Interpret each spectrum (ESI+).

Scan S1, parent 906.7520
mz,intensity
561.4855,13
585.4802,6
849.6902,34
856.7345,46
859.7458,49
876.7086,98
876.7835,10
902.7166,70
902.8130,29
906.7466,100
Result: Best ion formula, uncertain: C58H100NO6+. tR 10.0 min.
Assigned peaks: 906.7466 precursor | 876.7086 C56H94NO6+ (C2H6 lost) | 859.7458 C57H97NO4+• | 856.7345 C54H98NO6+ (C4H2 lost) | 849.6902 C55H93O6+ (C3H7N lost) | 561.4855 C36H65O4+

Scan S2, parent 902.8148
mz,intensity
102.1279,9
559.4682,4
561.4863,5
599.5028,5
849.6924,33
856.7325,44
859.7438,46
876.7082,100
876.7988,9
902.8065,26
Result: Best ion formula, uncertain: C57H108NO6+. Some main peaks are unassigned, so the spectrum may be mixed. tR 10.0 min.

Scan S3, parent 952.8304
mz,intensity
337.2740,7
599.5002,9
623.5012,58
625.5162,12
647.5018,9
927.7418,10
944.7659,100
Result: Composition C61H110NO6+; not identified further. Some main peaks are unassigned, so the spectrum may be mixed. tR 10.0 min.

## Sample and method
Organism or sample type: Homo sapiens
Material: plasma
Title: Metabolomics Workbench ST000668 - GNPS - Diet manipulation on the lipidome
